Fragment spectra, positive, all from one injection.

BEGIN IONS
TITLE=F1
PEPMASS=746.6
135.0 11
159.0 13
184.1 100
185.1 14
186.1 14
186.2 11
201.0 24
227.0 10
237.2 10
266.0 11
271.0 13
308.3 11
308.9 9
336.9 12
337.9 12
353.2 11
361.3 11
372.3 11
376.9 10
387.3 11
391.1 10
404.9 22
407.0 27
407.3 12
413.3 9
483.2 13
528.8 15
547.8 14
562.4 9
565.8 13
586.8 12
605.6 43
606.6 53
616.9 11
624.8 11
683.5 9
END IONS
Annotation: Best ion formula, uncertain: C41H81NO8P+. tR 557 s.

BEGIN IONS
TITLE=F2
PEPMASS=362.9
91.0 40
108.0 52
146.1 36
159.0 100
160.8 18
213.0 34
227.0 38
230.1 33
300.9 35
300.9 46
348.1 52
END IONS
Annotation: Likely inorganic or metal-containing ion. tR 562 s.

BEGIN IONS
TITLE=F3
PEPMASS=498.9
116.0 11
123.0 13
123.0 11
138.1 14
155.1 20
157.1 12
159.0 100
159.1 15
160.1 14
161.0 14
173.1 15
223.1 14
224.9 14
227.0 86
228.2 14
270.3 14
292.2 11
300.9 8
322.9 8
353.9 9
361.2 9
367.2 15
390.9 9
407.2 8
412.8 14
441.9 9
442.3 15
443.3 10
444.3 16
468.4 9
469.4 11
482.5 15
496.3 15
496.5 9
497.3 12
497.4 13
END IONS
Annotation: Likely inorganic or metal-containing ion. This scan alone may not settle the call. tR 569 s.

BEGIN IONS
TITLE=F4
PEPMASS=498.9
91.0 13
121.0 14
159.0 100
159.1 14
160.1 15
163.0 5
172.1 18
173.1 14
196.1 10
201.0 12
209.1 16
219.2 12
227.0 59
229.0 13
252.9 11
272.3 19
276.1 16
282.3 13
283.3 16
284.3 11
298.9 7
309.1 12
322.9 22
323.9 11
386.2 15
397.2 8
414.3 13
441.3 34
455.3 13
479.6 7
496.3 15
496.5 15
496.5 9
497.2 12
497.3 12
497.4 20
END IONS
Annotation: Likely inorganic or metal-containing ion. This scan alone may not settle the call. tR 570 s.

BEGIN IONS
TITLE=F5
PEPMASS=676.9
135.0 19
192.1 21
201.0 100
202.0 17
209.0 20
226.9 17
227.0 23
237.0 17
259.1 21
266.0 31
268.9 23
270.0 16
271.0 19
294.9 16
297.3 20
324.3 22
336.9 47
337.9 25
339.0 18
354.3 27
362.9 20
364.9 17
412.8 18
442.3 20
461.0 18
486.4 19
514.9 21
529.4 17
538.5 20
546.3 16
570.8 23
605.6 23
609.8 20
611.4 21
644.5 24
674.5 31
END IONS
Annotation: Likely inorganic or metal-containing ion. tR 583 s.

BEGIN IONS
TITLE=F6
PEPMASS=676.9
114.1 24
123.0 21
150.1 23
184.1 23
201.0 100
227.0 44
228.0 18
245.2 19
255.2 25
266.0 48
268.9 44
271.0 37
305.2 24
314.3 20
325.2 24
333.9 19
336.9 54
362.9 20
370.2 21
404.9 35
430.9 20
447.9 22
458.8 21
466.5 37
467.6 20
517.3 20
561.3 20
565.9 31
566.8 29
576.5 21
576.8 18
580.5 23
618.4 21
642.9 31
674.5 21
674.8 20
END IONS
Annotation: Likely inorganic or metal-containing ion. tR 586 s.

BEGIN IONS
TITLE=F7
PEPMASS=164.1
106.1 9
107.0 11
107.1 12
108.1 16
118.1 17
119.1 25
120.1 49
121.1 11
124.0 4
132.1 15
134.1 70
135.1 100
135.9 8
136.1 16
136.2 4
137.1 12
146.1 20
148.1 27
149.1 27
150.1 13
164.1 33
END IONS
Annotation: Ion C11H18N+, likely [M+H]+ of C11H17N; structure open. tR 591 s.

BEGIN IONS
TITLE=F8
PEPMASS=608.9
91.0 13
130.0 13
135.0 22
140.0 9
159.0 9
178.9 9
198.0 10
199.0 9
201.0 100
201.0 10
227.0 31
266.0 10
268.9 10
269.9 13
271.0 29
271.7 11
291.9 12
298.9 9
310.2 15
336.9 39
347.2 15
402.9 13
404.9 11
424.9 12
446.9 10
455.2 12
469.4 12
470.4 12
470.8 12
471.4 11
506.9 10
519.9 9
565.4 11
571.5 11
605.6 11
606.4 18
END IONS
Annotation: Likely inorganic or metal-containing ion. tR 597 s.
